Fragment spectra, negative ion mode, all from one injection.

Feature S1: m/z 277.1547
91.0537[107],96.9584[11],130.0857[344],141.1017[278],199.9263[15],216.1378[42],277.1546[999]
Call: [M-H]- of C15H22N2O3; a weak lead is H-Phe-Leu-OH, CC(C)CC(NC(=O)C(N)Cc1ccccc1)C(=O)O or something close to it. Class: Carboxylic acids and derivatives. (p = 0.68). Retention time: 5.7 min. Collision energy 30.
Peaks:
  91.0537 C7H7- (loss of C8H14N2O3)
  130.0857 C6H12NO2- (loss of C9H9NO)
  141.1017 C7H13N2O- (loss of C8H8O2)
  216.1378 C14H18NO- (loss of CH3NO2)
  277.1546 precursor
Possible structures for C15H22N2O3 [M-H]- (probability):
  H-Phe-Leu-OH, CC(C)CC(NC(=O)C(N)Cc1ccccc1)C(=O)O (0.18)
  Phenylalanylisoleucine, CCC(C)C(NC(=O)C(N)Cc1ccccc1)C(=O)O (0.12)
  other (0.70)

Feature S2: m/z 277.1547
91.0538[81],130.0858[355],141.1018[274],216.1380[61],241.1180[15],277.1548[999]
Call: [M-H]- of C15H22N2O3; a weak lead is H-Phe-Leu-OH, CC(C)CC(NC(=O)C(N)Cc1ccccc1)C(=O)O or something close to it. Class: Carboxylic acids and derivatives. (p = 0.68). Retention time: 5.7 min. Collision energy 30.
Peaks:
  91.0538 C7H7- (loss of C8H14N2O3)
  130.0858 C6H12NO2- (loss of C9H9NO)
  141.1018 C7H13N2O- (loss of C8H8O2)
  216.1380 C14H18NO- (loss of CH3NO2)
  277.1548 precursor
Possible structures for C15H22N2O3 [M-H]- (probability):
  H-Phe-Leu-OH, CC(C)CC(NC(=O)C(N)Cc1ccccc1)C(=O)O (0.18)
  Phenylalanylisoleucine, CCC(C)C(NC(=O)C(N)Cc1ccccc1)C(=O)O (0.12)
  other (0.70)

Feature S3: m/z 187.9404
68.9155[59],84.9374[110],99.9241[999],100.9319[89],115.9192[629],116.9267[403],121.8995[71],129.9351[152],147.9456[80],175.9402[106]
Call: Likely inorganic or metal-containing ion. (p = 0.80). Retention time: 5.8 min. Collision energy 30.

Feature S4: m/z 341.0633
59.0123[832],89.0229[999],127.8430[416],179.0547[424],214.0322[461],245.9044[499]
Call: Likely formula C12H18O9 ([M+Cl]-, ion C12H18ClO9-). Another ion of the same compound would help confirm this. (p = 0.83). Retention time: 5.7 min. Collision energy 30.
Peaks:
  59.0123 C2H3O2-
  89.0229 C3H5O3-
  179.0547 C6H11O6- (loss of C6H7ClO3)

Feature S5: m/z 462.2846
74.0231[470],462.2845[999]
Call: Best ion formula, uncertain: C26H40NO6-. (p = 0.53). Retention time: 5.7 min. Collision energy 30.
Peaks:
  74.0231 C2H4NO2-
  462.2845 precursor
Possible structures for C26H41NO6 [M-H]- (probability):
  7-oxo-glycodeoxycholate, CC(CCC(=O)NCC(=O)O)C1CCC2C3C(=O)CC4CC(O)CCC4(C)C3CC(O)C12C (0.27)
  other (0.73)

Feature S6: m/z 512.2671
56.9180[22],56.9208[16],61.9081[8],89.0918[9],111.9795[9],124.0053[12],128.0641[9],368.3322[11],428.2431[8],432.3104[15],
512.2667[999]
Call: Best ion formula, uncertain: C26H42NO7S-. A better scan would help confirm this. Retention time: 5.8 min. Collision energy 30.

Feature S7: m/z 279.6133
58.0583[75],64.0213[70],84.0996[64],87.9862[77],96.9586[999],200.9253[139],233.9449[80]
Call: Likely multiply charged ion. Another ion of the same compound would help confirm this. (p = 0.90). Retention time: 5.8 min. Collision energy 30.

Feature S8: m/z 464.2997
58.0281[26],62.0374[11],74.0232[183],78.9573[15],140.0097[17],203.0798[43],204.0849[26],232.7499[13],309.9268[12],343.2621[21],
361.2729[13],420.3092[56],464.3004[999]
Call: Likely formula C26H43NO6 ([M-H]-, ion C26H42NO6-). Class: Steroids and steroid derivatives. (p = 0.92). Retention time: 5.6 min. Collision energy 30.
Peaks:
  58.0281 C2H4NO-
  74.0232 C2H4NO2-
  204.0849 C8H14NO5-
  343.2621 C23H35O2- (loss of C3H7NO4)
  361.2729 C23H37O3- (loss of C3H5NO3)
  420.3092 C25H42NO4- (loss of CO2)
  464.3004 precursor
Possible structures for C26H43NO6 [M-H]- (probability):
  CC(CCC(=O)NCC(=O)O)C1CCC2C3CC(O)C4CC(O)CCC4(C)C3CC(O)C12C (0.07)
  CC(CCC(=O)NCC(=O)O)C1CCC2C3(O)CCC4CC(O)CCC4(C)C3CC(O)C12C (0.04)
  CC(CC(O)C(=O)NCC(=O)O)C1CCC2C3CCC4CC(O)CCC4(C)C3CC(O)C12C (in silico) (0.04)
  CC(CC(O)C(=O)NCC(=O)O)C1CCC2C3C(O)CC4CC(O)CCC4(C)C3CCC12C (in silico) (0.04)
  CC12CCC3C(CCC4CCC(O)C(O)C43C)C1CCC2C(CO)CCC(=O)NCC(=O)O (0.03)
  other (0.78)

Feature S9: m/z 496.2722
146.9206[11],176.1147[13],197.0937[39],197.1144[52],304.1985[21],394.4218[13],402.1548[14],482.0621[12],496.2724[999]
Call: Best ion formula, uncertain: C26H42NO6S-. Another ion of the same compound would help confirm this. Retention time: 5.7 min. Collision energy 30.

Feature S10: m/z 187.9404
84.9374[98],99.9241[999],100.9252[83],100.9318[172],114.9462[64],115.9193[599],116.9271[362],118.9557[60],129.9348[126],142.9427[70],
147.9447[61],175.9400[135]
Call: Likely inorganic or metal-containing ion. (p = 0.80). Retention time: 5.7 min. Collision energy 30.

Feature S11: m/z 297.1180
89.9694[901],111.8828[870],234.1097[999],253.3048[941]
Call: Best ion formula, uncertain: C11H21O9-. A better scan would help confirm this. Retention time: 5.7 min. Collision energy 30.

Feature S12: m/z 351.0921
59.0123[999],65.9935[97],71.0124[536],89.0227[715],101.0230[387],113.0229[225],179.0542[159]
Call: Best ion formula, uncertain: C13H19O11-. (p = 0.74). Retention time: 5.7 min. Collision energy 30.
Peaks:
  59.0123 C2H3O2-
  71.0124 C3H3O2-
  89.0227 C3H5O3-
  101.0230 C4H5O3-
  113.0229 C5H5O3-
  179.0542 C6H11O6- (loss of C7H8O5)

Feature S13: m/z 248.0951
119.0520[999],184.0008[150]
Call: Likely formula C10H19NO4S ([M-H]-, ion C10H18NO4S-). Class: Carboxylic acids and derivatives. (p = 0.80). Retention time: 5.6 min. Collision energy 30.
Peaks:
  119.0520 C5H11OS- (loss of C5H7NO3)

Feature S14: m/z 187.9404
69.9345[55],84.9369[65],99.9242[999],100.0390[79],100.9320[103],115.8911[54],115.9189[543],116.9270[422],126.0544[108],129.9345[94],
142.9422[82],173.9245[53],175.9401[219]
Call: Likely inorganic or metal-containing ion. (p = 0.80). Retention time: 5.4 min. Collision energy 30.

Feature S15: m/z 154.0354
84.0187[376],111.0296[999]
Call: Likely formula C4H5N5O2 ([M-H]-, ion C4H4N5O2-). (p = 0.87). Retention time: 5.7 min. Collision energy 30.
Possible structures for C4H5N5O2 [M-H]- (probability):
  2,4-diamino-5-nitroso-1H-pyrimidin-6-one, Nc1nc(N)c(N=O)c(=O)[nH]1 (0.17)
  other (0.83)

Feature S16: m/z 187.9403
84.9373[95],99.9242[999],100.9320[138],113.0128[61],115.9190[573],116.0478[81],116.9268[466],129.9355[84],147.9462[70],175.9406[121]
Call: Likely inorganic or metal-containing ion. (p = 0.80). Retention time: 5.6 min. Collision energy 30.

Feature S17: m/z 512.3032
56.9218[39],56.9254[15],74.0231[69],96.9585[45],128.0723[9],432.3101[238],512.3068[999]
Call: Tentative formulas, best first: C27H46NO6S- 0.53. Top candidate: [M-H]- of C27H47NO6S. If C27H46NO6S-: assigned ions: 96.9585 HO4S-, 74.0231 C2H4NO2-. Retention time: 5.4 min. Collision energy 30.

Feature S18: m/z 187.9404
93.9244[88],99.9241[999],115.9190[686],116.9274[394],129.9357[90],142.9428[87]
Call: Likely inorganic or metal-containing ion. (p = 0.80). Retention time: 5.6 min. Collision energy 30.

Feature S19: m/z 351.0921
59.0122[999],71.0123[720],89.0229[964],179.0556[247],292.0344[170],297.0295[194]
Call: Best ion formula, uncertain: C13H19O11-. (p = 0.74). Retention time: 5.8 min. Collision energy 30.
Peaks:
  59.0122 C2H3O2-
  71.0123 C3H3O2-
  89.0229 C3H5O3-
  179.0556 C6H11O6- (loss of C7H8O5)

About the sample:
Organism: Homo sapiens
MS platform: Thermo Q Exactive Plus Orbitrap
Method: HILIC, negative mode
Time: time point 11
Material: jejunum lumen supernatant
Run details: factor: Time point 11
Study: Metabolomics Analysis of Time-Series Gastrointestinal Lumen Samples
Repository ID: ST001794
